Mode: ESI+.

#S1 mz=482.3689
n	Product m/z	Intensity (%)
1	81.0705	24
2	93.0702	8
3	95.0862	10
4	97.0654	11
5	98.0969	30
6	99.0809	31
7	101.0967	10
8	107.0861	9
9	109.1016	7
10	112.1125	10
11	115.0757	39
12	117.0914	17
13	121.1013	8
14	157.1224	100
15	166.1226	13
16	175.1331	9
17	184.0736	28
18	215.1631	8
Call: Best ion formula, uncertain: C24H52NO8+. Confidence 0.65. Observed at 579 s.
Assigned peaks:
- 81.0705 C6H9+
- 93.0702 C7H9+
- 95.0862 C7H11+
- 97.0654 C6H9O+
- 99.0809 C6H11O+
- 101.0967 C6H13O+
- 107.0861 C8H11+
- 109.1016 C8H13+
- 115.0757 C6H11O2+
- 117.0914 C6H13O2+
- 121.1013 C9H13+
- 157.1224 C9H17O2+
- 166.1226 C10H16NO+
- 175.1331 C9H19O3+
- 184.0736 C9H12O4+•

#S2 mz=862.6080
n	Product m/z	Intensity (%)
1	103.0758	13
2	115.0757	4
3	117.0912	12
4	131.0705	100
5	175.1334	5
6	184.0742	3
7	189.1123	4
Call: Best ion formula, uncertain: C42H88NO16+. Confidence 0.57. Observed at 611 s.
Structure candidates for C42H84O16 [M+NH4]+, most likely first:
- CC(O)COC(C)COC(C)COC(C)COC(C)COC(C)COC(C)COC(C)COC(C)COC(C)COC(C)COC(C)COC(C)COC(C)C(=O)O (in silico): 0.08
- CC(O)COC(C)COC(C)COC(C)COC(C)COC(C)COC(C)COC(C)COC(C)COC(C)COC(C)COC(C)COC(C)COCCC(=O)O: 0.05
- other: 0.87
Assigned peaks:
- 103.0758 C5H11O2+
- 115.0757 C6H11O2+
- 117.0912 C6H13O2+
- 131.0705 C6H11O3+
- 175.1334 C9H19O3+
- 189.1123 C9H17O4+

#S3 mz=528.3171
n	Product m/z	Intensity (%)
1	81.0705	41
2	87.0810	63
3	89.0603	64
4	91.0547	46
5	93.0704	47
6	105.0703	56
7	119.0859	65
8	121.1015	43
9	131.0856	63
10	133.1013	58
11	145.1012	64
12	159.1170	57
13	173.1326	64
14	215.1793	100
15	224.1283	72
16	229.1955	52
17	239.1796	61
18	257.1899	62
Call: Best ion formula, uncertain: C27H46NO9+. Confidence 0.60. Observed at 582 s.
Assigned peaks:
- 81.0705 C6H9+
- 87.0810 C5H11O+
- 89.0603 C4H9O2+
- 91.0547 C7H7+
- 93.0704 C7H9+
- 105.0703 C8H9+
- 119.0859 C9H11+
- 121.1015 C9H13+
- 131.0856 C10H11+
- 133.1013 C10H13+
- 145.1012 C11H13+
- 159.1170 C12H15+
- 173.1326 C13H17+
- 215.1793 C16H23+
- 224.1283 C12H18NO3+
- 229.1955 C17H25+
- 239.1796 C18H23+
- 257.1899 C18H25O+

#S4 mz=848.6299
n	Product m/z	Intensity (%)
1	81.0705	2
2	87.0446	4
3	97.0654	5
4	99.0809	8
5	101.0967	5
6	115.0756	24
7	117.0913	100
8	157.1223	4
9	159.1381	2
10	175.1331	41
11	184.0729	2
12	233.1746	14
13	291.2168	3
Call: [M+NH4]+ of C42H86O15, probably CC(O)COC(C)COC(C)COC(C)COC(C)COC(C)COC(C)COC(C)COC(C)COC(C)COC(C)COC(C)COC(C)COC(C)CO. Likely class: Organooxygen compounds. Confidence 0.78. Observed at 612 s.
Structure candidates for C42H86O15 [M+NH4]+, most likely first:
- CC(O)COC(C)COC(C)COC(C)COC(C)COC(C)COC(C)COC(C)COC(C)COC(C)COC(C)COC(C)COC(C)COC(C)CO: 0.78
- other: 0.22
Assigned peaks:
- 97.0654 C6H9O+
- 99.0809 C6H11O+
- 101.0967 C6H13O+
- 115.0756 C6H11O2+
- 117.0913 C6H13O2+
- 175.1331 C9H19O3+
- 233.1746 C12H25O4+

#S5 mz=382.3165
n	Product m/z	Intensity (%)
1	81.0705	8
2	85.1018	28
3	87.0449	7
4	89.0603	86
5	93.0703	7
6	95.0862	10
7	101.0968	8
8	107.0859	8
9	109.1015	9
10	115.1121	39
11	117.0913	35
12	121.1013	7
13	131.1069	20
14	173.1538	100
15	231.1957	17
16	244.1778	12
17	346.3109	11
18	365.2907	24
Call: Ion C19H44NO6+, likely [M+NH4]+ of C19H40O6; structure open. Likely class: Organooxygen compounds. Confidence 0.86. Observed at 575 s.
Assigned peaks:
- 81.0705 C6H9+
- 85.1018 C6H13+
- 87.0449 C4H7O2+
- 89.0603 C4H9O2+
- 93.0703 C7H9+
- 95.0862 C7H11+
- 101.0968 C6H13O+
- 107.0859 C8H11+
- 109.1015 C8H13+
- 115.1121 C7H15O+
- 117.0913 C6H13O2+
- 121.1013 C9H13+
- 131.1069 C7H15O2+
- 173.1538 C10H21O2+
- 365.2907 C19H41O6+ (NH3 lost)

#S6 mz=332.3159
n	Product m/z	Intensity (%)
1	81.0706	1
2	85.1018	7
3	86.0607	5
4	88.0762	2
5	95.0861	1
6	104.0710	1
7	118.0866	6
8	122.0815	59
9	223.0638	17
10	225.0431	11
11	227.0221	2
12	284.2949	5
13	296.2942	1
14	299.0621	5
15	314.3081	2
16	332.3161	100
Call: Ion C19H42NO3+, likely [M+H]+ of C19H41NO3; structure open. A better scan would help confirm this. Confidence 0.73. Observed at 593 s.
Structure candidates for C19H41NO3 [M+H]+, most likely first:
- CCCCCCCCCCCCCCC[N+]([O-])(CCO)CCO (in silico): 0.13
- other: 0.87
Assigned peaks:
- 85.1018 C6H13+
- 86.0607 C4H8NO+
- 118.0866 C5H12NO2+
- 122.0815 C4H12NO3+
- 284.2949 C18H38NO+ (CH4O2 lost)
- 332.3161 C19H42NO3+ precursor

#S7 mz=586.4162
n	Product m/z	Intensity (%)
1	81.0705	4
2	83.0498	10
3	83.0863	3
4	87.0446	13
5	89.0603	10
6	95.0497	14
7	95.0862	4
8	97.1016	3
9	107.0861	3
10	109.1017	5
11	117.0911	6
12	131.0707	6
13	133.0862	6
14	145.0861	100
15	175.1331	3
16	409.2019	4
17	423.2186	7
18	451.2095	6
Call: Ion C28H60NO11+, likely [M+NH4]+ of C28H56O11; structure open. A better scan would help confirm this. Confidence 0.76. Observed at 583 s.
Assigned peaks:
- 83.0498 C5H7O+
- 87.0446 C4H7O2+
- 89.0603 C4H9O2+
- 95.0497 C6H7O+
- 95.0862 C7H11+
- 109.1017 C8H13+
- 117.0911 C6H13O2+
- 131.0707 C6H11O3+
- 133.0862 C6H13O3+
- 145.0861 C7H13O3+

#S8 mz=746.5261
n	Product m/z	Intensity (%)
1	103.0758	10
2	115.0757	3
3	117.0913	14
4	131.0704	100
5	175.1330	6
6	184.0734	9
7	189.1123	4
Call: Ion C36H76NO14+, likely [M+NH4]+ of C36H72O14; structure open. Confidence 0.74. Observed at 581 s.
Structure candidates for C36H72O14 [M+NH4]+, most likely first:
- CC(O)COC(C)COC(C)COC(C)COC(C)COC(C)COC(C)COC(C)COC(C)COC(C)COC(C)COC(C)C(=O)O (in silico): 0.10
- CC(O)COC(C)COC(C)COC(C)COC(C)COC(C)COC(C)COC(C)COC(C)COC(C)COC(C)COCCC(=O)O: 0.05
- other: 0.85
Assigned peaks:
- 103.0758 C5H11O2+
- 117.0913 C6H13O2+
- 131.0704 C6H11O3+
- 175.1330 C9H19O3+

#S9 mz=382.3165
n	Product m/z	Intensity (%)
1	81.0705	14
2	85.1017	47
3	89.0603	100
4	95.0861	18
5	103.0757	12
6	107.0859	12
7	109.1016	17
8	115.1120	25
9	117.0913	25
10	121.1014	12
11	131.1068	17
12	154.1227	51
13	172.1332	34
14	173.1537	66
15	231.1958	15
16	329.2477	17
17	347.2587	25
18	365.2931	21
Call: Ion formula C19H44NO6+; adduct and structure open. Likely class: Organooxygen compounds. A better scan would help confirm this. Confidence 0.97. Observed at 580 s.
Assigned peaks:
- 81.0705 C6H9+
- 85.1017 C6H13+
- 89.0603 C4H9O2+
- 95.0861 C7H11+
- 103.0757 C5H11O2+
- 107.0859 C8H11+
- 109.1016 C8H13+
- 115.1120 C7H15O+
- 117.0913 C6H13O2+
- 121.1014 C9H13+
- 131.1068 C7H15O2+
- 154.1227 C9H16NO+
- 172.1332 C9H18NO2+
- 173.1537 C10H21O2+

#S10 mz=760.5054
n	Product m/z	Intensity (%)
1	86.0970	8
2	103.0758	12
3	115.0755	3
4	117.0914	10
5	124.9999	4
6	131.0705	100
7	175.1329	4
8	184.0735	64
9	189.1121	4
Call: By mass alone: 131.0705 C6H11O3+, 117.0914 C6H13O2+, 103.0758 C5H11O2+, 86.0970 C5H12N+. Observed at 580 s.

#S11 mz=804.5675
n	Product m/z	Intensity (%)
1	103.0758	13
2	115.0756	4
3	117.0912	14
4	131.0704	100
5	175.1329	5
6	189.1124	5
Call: Ion C39H82NO15+, likely [M+NH4]+ of C39H78O15; structure open. Confidence 0.77. Observed at 604 s.
Structure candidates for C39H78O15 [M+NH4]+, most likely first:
- CC(O)COC(C)COC(C)COC(C)COC(C)COC(C)COC(C)COC(C)COC(C)COC(C)COC(C)COC(C)COC(C)C(=O)O (in silico): 0.07
- CC(O)COC(C)COC(C)COC(C)COC(C)COC(C)COC(C)COC(C)COC(C)COC(C)COC(C)COC(C)COCCC(=O)O: 0.06
- other: 0.87
Assigned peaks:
- 103.0758 C5H11O2+
- 117.0912 C6H13O2+
- 131.0704 C6H11O3+
- 175.1329 C9H19O3+
- 189.1124 C9H17O4+

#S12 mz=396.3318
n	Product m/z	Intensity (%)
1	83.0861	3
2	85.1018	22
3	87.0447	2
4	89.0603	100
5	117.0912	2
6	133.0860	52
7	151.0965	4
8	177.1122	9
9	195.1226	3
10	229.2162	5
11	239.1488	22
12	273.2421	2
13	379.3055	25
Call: [M+NH4]+ of C20H42O6; a weak lead is 2-[2-[2-[2-(2-decoxyethoxy)ethoxy]ethoxy]ethoxy]ethanol, CCCCCCCCCCOCCOCCOCCOCCOCCO or something close to it. Likely class: Organooxygen compounds. Confidence 0.51. Observed at 613 s.
Structure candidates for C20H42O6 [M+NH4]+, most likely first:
- 2-[2-[2-[2-(2-decoxyethoxy)ethoxy]ethoxy]ethoxy]ethanol, CCCCCCCCCCOCCOCCOCCOCCOCCO: 0.51
- CCCCC(C)CCCCOCCOCCOCCOCCOCCO: 0.06
- CCCCCCC(C)CCOCCOCCOCCOCCOCCO: 0.05
- CC(C)CCCCCCCOCCOCCOCCOCCOCCO: 0.04
- CCCCCC(C)CCCOCCOCCOCCOCCOCCO: 0.04
- other: 0.30
Assigned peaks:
- 85.1018 C6H13+
- 89.0603 C4H9O2+
- 133.0860 C6H13O3+
- 151.0965 C6H15O4+
- 177.1122 C8H17O4+
- 239.1488 C10H23O6+
- 379.3055 C20H43O6+ (NH3 lost)

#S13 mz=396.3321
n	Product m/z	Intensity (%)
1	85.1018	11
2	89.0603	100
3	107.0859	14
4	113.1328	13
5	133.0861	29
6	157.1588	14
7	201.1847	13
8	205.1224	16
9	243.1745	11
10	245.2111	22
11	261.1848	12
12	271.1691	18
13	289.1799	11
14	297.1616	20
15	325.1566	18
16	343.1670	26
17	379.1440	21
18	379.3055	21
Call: Ion C20H46NO6+, likely [M+NH4]+ of C20H42O6; structure open. Likely class: Organooxygen compounds. Confidence 0.72. Observed at 602 s.
Structure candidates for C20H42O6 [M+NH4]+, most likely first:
- 2-[2-[2-[2-(2-decoxyethoxy)ethoxy]ethoxy]ethoxy]ethanol, CCCCCCCCCCOCCOCCOCCOCCOCCO: 0.29
- CC(C)CCCCCCCOCCOCCOCCOCCOCCO: 0.11
- CCCCCCCCCCC(O)COCCOCCOCCOCCO: 0.08
- other: 0.52
Assigned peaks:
- 85.1018 C6H13+
- 89.0603 C4H9O2+
- 107.0859 C8H11+
- 113.1328 C8H17+
- 133.0861 C6H13O3+
- 157.1588 C10H21O+
- 201.1847 C12H25O2+
- 379.3055 C20H43O6+ (NH3 lost)

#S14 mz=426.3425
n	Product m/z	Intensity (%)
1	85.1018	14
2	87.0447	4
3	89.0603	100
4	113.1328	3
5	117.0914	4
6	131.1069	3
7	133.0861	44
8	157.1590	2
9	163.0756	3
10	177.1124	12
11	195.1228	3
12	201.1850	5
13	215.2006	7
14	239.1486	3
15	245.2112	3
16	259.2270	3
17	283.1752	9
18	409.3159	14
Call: [M+NH4]+ of C21H44O7; best candidate, uncertain: CCCCCCCCCOCCOCCOCCOCCOCCOCCO. Likely class: Organooxygen compounds. Confidence 0.65. Observed at 590 s.
Structure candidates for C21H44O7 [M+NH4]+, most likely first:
- CCCCCCCCCOCCOCCOCCOCCOCCOCCO: 0.65
- other: 0.35
Assigned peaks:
- 85.1018 C6H13+
- 87.0447 C4H7O2+
- 89.0603 C4H9O2+
- 117.0914 C6H13O2+
- 133.0861 C6H13O3+
- 177.1124 C8H17O4+
- 201.1850 C12H25O2+
- 215.2006 C13H27O2+
- 283.1752 C12H27O7+
- 409.3159 C21H45O7+ (NH3 lost)

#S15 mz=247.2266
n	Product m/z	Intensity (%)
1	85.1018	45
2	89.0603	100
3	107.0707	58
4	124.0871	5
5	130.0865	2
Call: [M+H]+ of C14H30O3; a weak lead is 2-(2-decoxyethoxy)ethanol, CCCCCCCCCCOCCOCCO or something close to it. Likely class: Organooxygen compounds. Confidence 0.61. Observed at 613 s.
Structure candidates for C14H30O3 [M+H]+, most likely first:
- 2-(2-decoxyethoxy)ethanol, CCCCCCCCCCOCCOCCO: 0.61
- 2-[2-(8-methylnonoxy)ethoxy]ethanol, CC(C)CCCCCCCOCCOCCO: 0.05
- other: 0.34
Assigned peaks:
- 85.1018 C6H13+
- 107.0707 C4H11O3+

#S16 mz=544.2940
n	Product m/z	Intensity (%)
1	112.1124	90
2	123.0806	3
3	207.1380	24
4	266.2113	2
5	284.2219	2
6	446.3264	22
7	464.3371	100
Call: Best ion formula, uncertain: C27H46NO8S+. Confidence 0.50. Observed at 584 s.
Assigned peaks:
- 112.1124 C7H14N+
- 207.1380 C13H19O2+
- 446.3264 C27H44NO4+ (H2O4S lost)
- 464.3371 C27H46NO5+ (SO3 lost)

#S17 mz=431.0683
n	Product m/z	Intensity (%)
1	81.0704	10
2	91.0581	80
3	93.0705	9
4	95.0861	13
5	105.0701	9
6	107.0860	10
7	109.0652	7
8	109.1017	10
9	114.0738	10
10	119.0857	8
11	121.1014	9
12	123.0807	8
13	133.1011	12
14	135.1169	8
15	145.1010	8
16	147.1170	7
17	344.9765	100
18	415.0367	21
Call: By mass alone: 147.1170 C11H15+, 145.1010 C11H13+, 135.1169 C10H15+, 133.1011 C10H13+, 123.0807 C8H11O+, 121.1014 C9H13+, 119.0857 C9H11+, 109.1017 C8H13+, 109.0652 C7H9O+, 107.0860 C8H11+, 105.0701 C8H9+, 95.0861 C7H11+, 93.0705 C7H9+, 81.0704 C6H9+. Observed at 582 s.

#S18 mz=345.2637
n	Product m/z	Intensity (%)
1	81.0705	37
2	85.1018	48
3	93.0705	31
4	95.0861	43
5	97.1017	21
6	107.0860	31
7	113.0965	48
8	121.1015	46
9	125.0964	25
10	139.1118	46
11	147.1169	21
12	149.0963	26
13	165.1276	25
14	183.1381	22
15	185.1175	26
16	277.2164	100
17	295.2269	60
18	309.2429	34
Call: Tentatively the lipid FA 18:1;O3 methyl ester (C19H36O5, [M+H]+). Confidence 0.54. Observed at 574 s.
Assigned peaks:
- 81.0705 C6H9+
- 85.1018 C6H13+
- 93.0705 C7H9+
- 95.0861 C7H11+
- 97.1017 C7H13+
- 107.0860 C8H11+
- 113.0965 C7H13O+
- 121.1015 C9H13+
- 125.0964 C8H13O+
- 139.1118 C9H15O+
- 147.1169 C11H15+
- 149.0963 C10H13O+
- 165.1276 C11H17O+
- 183.1381 C11H19O2+
- 185.1175 C10H17O3+
- 277.2164 C18H29O2+ (CH8O3 lost)
- 295.2269 C18H31O3+ (CH6O2 lost)
- 309.2429 C19H33O3+ (2 H2O lost)

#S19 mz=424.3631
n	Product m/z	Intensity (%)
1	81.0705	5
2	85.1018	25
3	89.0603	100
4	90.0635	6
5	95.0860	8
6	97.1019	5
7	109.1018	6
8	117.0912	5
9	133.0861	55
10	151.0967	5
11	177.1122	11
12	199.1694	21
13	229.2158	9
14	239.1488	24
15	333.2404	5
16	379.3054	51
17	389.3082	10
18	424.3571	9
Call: [M+NH4]+ of C22H46O6; a weak lead is Laureth-5, CCCCCCCCCCCCOCCOCCOCCOCCOCCO or something close to it. Likely class: Organooxygen compounds. Confidence 0.67. Observed at 613 s.
Structure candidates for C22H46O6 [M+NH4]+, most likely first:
- Laureth-5, CCCCCCCCCCCCOCCOCCOCCOCCOCCO: 0.67
- CCCCCCCC(C)CCCOCCOCCOCCOCCOCCO: 0.03
- CCCCCCCCC(C)CCOCCOCCOCCOCCOCCO: 0.03
- other: 0.27
Assigned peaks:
- 81.0705 C6H9+
- 85.1018 C6H13+
- 95.0860 C7H11+
- 97.1019 C7H13+
- 109.1018 C8H13+
- 117.0912 C6H13O2+
- 151.0967 C6H15O4+
- 199.1694 C12H23O2+
- 229.2158 C14H29O2+
- 239.1488 C10H23O6+
- 379.3054 C20H43O6+ (C2H7N lost)

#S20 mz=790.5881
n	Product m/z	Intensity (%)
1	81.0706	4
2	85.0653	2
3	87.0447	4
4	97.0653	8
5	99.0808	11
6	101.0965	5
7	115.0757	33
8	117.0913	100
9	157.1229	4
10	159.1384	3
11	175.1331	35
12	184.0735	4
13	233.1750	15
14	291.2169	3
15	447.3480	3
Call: [M+NH4]+ of C39H80O14, probably CC(O)COC(C)COC(C)COC(C)COC(C)COC(C)COC(C)COC(C)COC(C)COC(C)COC(C)COC(C)COC(C)CO. Likely class: Organooxygen compounds. Confidence 0.76. Observed at 606 s.
Structure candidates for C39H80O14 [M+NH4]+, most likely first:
- CC(O)COC(C)COC(C)COC(C)COC(C)COC(C)COC(C)COC(C)COC(C)COC(C)COC(C)COC(C)COC(C)CO: 0.76
- other: 0.24
Assigned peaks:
- 97.0653 C6H9O+
- 99.0808 C6H11O+
- 101.0965 C6H13O+
- 115.0757 C6H11O2+
- 117.0913 C6H13O2+
- 157.1229 C9H17O2+
- 175.1331 C9H19O3+
- 233.1750 C12H25O4+

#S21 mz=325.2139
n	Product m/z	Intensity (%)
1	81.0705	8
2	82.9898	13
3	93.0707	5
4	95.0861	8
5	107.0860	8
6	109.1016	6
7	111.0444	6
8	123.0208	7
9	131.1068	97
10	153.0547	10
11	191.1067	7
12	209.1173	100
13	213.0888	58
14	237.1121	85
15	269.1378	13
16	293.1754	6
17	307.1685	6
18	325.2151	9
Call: Best ion formula, uncertain: C15H34O5P+. A better scan would help confirm this. Much of the strong signal is not assigned to this ion. Observed at 601 s.

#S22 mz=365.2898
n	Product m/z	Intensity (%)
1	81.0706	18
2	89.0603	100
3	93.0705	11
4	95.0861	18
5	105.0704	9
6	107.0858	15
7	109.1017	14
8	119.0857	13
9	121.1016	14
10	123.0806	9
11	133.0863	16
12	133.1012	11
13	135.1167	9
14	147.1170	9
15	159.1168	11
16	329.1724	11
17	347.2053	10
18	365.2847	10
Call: Formula candidates: C19H41O6+ 0.81. Top candidate: [M+H]+ of C19H40O6. Under C19H41O6+: fragment formulas: 159.1168 C12H15+, 147.1170 C11H15+, 135.1167 C10H15+, 133.1012 C10H13+, 133.0863 C6H13O3+, 123.0806 C8H11O+, 121.1016 C9H13+, 119.0857 C9H11+, 109.1017 C8H13+, 107.0858 C8H11+, 105.0704 C8H9+, 95.0861 C7H11+, 93.0705 C7H9+, 89.0603 C4H9O2+, 81.0706 C6H9+. Observed at 588 s.

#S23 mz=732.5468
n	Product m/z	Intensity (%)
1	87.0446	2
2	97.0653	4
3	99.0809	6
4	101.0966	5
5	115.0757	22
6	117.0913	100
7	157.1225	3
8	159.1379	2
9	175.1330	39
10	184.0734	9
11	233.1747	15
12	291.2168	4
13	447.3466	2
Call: [M+NH4]+ of C36H74O13, probably PPG (12), CC(O)COC(C)COC(C)COC(C)COC(C)COC(C)COC(C)COC(C)COC(C)COC(C)COC(C)COC(C)CO. Likely class: Organooxygen compounds. Confidence 0.89. Observed at 586 s.
Structure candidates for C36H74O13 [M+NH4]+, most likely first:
- PPG (12), CC(O)COC(C)COC(C)COC(C)COC(C)COC(C)COC(C)COC(C)COC(C)COC(C)COC(C)COC(C)CO: 0.89
- other: 0.11
Assigned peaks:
- 97.0653 C6H9O+
- 99.0809 C6H11O+
- 101.0966 C6H13O+
- 115.0757 C6H11O2+
- 117.0913 C6H13O2+
- 175.1330 C9H19O3+
- 233.1747 C12H25O4+

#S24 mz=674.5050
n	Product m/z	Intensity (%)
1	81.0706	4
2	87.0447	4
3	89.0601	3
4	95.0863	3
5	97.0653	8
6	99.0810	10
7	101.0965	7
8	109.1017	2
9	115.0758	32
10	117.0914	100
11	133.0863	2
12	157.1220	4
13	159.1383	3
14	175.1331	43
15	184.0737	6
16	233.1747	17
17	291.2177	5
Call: [M+NH4]+ of C33H68O12, probably PPG (11), CC(O)COC(C)COC(C)COC(C)COC(C)COC(C)COC(C)COC(C)COC(C)COC(C)COC(C)CO. Likely class: Organooxygen compounds. Confidence 0.70. Observed at 577 s.
Structure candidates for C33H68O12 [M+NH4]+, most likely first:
- PPG (11), CC(O)COC(C)COC(C)COC(C)COC(C)COC(C)COC(C)COC(C)COC(C)COC(C)COC(C)CO: 0.70
- other: 0.30
Assigned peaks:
- 81.0706 C6H9+
- 97.0653 C6H9O+
- 99.0810 C6H11O+
- 101.0965 C6H13O+
- 115.0758 C6H11O2+
- 117.0914 C6H13O2+
- 157.1220 C9H17O2+
- 175.1331 C9H19O3+
- 233.1747 C12H25O4+
- 291.2177 C15H31O5+

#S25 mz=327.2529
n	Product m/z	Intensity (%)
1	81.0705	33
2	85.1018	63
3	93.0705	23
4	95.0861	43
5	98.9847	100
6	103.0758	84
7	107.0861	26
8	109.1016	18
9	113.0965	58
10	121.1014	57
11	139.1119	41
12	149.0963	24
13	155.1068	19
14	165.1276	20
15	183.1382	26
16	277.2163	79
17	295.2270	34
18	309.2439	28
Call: Ion C19H35O4+, likely [M+H]+ of C19H34O4; structure open. Confidence 0.88. Observed at 573 s.
Assigned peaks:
- 81.0705 C6H9+
- 85.1018 C6H13+
- 93.0705 C7H9+
- 95.0861 C7H11+
- 103.0758 C5H11O2+
- 107.0861 C8H11+
- 109.1016 C8H13+
- 113.0965 C7H13O+
- 121.1014 C9H13+
- 139.1119 C9H15O+
- 149.0963 C10H13O+
- 155.1068 C9H15O2+
- 165.1276 C11H17O+
- 183.1382 C11H19O2+
- 277.2163 C18H29O2+ (CH6O2 lost)
- 295.2270 C18H31O3+ (CH4O lost)
- 309.2439 C19H33O3+ (H2O lost)

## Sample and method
Source given for the study: environmental samples
Acquired on: Q Exactive
Preparation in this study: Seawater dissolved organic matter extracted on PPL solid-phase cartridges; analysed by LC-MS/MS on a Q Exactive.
Setting: coastal survey (SMART)
Extract: PPL solid phase extraction
Material: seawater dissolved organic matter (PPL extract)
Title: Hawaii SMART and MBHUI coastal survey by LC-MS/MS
Tags: DOM, Hawaii, Non-targeted LC-MS/MS
